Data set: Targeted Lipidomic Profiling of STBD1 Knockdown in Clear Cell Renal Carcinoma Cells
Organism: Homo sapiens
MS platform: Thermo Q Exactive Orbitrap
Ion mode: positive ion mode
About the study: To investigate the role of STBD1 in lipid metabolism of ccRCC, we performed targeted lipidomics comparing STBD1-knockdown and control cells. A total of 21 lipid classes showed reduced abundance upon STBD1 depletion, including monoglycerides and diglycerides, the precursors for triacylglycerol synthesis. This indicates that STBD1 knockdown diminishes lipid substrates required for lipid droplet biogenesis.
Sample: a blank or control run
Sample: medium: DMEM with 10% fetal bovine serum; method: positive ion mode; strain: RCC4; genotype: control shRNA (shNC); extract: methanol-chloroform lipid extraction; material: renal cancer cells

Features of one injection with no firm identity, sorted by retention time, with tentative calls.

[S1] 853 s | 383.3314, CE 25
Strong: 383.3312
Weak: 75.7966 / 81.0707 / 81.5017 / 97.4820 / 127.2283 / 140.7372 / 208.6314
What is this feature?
Ion formula C27H43O+; adduct and structure open. This scan alone may not settle the call.

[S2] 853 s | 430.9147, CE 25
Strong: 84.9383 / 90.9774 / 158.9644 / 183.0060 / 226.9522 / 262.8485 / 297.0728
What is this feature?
Likely inorganic or metal-containing ion.

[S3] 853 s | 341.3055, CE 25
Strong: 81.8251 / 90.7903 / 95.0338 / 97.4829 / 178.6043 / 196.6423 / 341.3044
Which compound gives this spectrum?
Ion formula probably C21H41O3+. This scan alone may not settle the call. Much of the strong signal is not assigned to this ion. The spectrum may be mixed.

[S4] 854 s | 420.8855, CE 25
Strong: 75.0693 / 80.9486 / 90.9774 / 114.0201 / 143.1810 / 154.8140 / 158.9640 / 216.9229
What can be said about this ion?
Likely inorganic or metal-containing ion.

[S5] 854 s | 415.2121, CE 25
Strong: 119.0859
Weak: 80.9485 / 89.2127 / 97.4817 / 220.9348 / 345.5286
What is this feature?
Ion formula C24H31O6+; adduct and structure open.
Structure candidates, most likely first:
  30% Schizandrin, COc1cc2c(c(OC)c1OC)-c1c(cc(OC)c(OC)c1OC)CC(C)(O)C(C)C2 as [M+H-H2O]+
  11% Dimethyldibenzylidene sorbitol, Cc1ccc(C2OC3COC(c4ccc(C)c(C)c4)OC3C(C(O)CO)O2)cc1C as [M+H]+
  5% CCc1ccc(C2OC3COC(c4ccc(CC)cc4)OC3C(C(O)CO)O2)cc1 as [M+H]+
  54% not listed
Fragment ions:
  m/z 119.0859 C9H11+

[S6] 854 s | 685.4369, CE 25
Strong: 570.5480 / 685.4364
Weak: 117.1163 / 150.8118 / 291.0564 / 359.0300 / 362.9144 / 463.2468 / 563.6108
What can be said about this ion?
Ion formula C42H63NaO4P+; adduct and structure open. Another ion of the same compound would help confirm this.

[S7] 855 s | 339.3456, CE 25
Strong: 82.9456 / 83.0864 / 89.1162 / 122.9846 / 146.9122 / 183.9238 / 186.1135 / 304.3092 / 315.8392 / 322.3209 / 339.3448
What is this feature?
Ion formula C22H44NO+; adduct and structure open. What was isolated is the M+1 isotope of that ion.

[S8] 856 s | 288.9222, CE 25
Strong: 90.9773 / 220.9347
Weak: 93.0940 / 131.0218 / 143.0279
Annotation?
Likely inorganic or metal-containing ion.

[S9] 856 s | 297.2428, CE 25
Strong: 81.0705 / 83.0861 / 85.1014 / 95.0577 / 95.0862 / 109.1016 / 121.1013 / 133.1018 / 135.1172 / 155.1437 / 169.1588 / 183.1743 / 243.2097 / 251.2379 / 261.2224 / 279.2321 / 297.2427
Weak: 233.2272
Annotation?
Ion formula C18H33O3+; adduct and structure open.
Fragment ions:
  m/z 297.2427 C18H33O3+ (precursor)
  m/z 261.2224 C18H29O+ (loss of 2 H2O)
  m/z 251.2379 C17H31O+ (loss of CH2O2)
  m/z 233.2272 C17H29+ (loss of CH2O2 + H2O)
  m/z 183.1743 C12H23O+
  m/z 169.1588 C11H21O+
  m/z 155.1437 C10H19O+
  m/z 135.1172 C10H15+
  m/z 133.1018 C10H13+
  m/z 121.1013 C9H13+
  m/z 109.1016 C8H13+
  m/z 95.0862 C7H11+
  m/z 85.1014 C6H13+
  m/z 83.0861 C6H11+
  m/z 81.0705 C6H9+

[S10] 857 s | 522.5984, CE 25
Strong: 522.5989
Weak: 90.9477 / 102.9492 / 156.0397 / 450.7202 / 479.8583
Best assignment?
Ion formula probably C36H76N+.

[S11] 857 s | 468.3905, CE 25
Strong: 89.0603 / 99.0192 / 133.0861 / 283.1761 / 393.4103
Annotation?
Ion formula probably C24H54NO7+.
Structure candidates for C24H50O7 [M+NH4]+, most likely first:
  24% Hexaethylene glycol monododecyl ether, CCCCCCCCCCCCOCCOCCOCCOCCOCCOCCO
  76% not listed
Fragment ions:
  m/z 283.1761 C12H27O7+

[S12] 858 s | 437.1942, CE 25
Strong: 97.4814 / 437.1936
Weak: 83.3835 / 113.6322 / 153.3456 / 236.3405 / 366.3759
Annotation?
Ion formula probably C24H30NaO6+. Another ion of the same compound would help confirm this.

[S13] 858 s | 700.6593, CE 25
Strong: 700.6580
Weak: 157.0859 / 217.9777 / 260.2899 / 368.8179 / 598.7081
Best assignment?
Ion formula C44H87NNaO3+; adduct and structure open. Another ion of the same compound would help confirm this.

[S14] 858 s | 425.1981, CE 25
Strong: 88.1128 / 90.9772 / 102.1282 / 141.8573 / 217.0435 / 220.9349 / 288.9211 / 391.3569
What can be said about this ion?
Small ions: 102.1282 C6H16N+, 88.1128 C5H14N+. Formula: undetermined. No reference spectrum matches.

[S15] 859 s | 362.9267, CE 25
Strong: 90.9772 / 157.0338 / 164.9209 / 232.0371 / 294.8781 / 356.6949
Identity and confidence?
Likely inorganic or metal-containing ion.

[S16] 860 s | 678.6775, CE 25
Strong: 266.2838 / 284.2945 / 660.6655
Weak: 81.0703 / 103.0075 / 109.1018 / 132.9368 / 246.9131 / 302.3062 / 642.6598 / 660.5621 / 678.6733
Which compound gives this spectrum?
Ion formula C44H88NO3+; adduct and structure open.

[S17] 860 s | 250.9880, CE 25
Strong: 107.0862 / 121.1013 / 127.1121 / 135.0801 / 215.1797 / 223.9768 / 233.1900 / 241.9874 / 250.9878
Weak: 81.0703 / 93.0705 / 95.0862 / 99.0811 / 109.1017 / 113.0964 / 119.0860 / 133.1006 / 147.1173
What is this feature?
Formula: undetermined. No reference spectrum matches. The spectrum may be mixed.

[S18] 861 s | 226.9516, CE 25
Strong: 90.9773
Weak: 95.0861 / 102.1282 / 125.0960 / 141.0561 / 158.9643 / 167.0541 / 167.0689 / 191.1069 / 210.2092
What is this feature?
Probably not a sample metabolite as such: salt cluster ion, C3HO4F3Na3+.

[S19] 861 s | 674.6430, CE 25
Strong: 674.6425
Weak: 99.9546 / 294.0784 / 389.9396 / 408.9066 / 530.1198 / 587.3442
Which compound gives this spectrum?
Ion formula C42H85NNaO3+; adduct and structure open. Another ion of the same compound would help confirm this.

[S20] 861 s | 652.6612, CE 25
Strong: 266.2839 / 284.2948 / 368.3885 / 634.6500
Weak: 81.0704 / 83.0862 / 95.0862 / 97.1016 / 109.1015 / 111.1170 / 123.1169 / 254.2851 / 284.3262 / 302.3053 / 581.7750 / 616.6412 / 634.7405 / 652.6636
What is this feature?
Ion formula C42H86NO3+; adduct and structure open.

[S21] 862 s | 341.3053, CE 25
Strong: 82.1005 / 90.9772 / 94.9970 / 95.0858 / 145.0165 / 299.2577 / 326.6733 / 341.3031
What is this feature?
Ion formula probably C21H41O3+. The spectrum may be mixed.

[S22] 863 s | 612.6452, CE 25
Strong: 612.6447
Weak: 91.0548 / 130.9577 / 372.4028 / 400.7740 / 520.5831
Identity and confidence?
Ion C43H82N+, likely [M]+ of C43H82N; structure open.
Structure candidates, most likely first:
  47% benzyl(tridodecyl)azanium, CCCCCCCCCCCC[N+](CCCCCCCCCCCC)(CCCCCCCCCCCC)Cc1ccccc1 as [M]+
  13% N-benzyl-N-octadecyloctadecan-1-amine, CCCCCCCCCCCCCCCCCCN(CCCCCCCCCCCCCCCCCC)Cc1ccccc1 as [M+H]+
  12% CC(C)CCCCCCCCCCCCCCCN(CCCCCCCCCCCCCCCC(C)C)Cc1ccccc1 as [M+H]+
  28% not listed
Fragment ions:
  m/z 612.6447 C43H82N+ (precursor)
  m/z 520.5831 C36H74N+ (loss of C7H8)
  m/z 91.0548 C7H7+

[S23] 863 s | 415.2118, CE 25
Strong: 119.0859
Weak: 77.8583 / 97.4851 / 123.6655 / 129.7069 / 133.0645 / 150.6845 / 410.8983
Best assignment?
Ion formula probably C24H31O6+.
Structure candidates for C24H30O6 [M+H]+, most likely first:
  30% CCc1ccc(C2OC3COC(c4ccc(CC)cc4)OC3C(C(O)CO)O2)cc1
  6% Dimethyldibenzylidene sorbitol, Cc1ccc(C2OC3COC(c4ccc(C)c(C)c4)OC3C(C(O)CO)O2)cc1C
  64% not listed
Fragment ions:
  m/z 119.0859 C9H11+

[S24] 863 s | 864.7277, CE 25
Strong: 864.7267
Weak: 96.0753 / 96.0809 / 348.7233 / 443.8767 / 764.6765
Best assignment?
Probably HexCer 44:0;O2, C50H99NO8, as [M+Na]+. Another ion of the same compound would help confirm this.
Fragment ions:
  m/z 864.7267 C50H99NNaO8+ (precursor)
  m/z 764.6765 C45H91NNaO6+
  m/z 96.0809 C6H10N+

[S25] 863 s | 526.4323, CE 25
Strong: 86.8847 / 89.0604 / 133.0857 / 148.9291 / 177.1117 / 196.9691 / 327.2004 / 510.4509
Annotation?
Ion formula probably C27H60NO8+. The call may need more than this one scan.
Structure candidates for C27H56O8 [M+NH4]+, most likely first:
  11% CCCCCCCCCCCCCOCCOCCOCCOCCOCCOCCOCCO
  9% CC(C)CCCCCCCCCCOCCOCCOCCOCCOCCOCCOCCO
  80% not listed
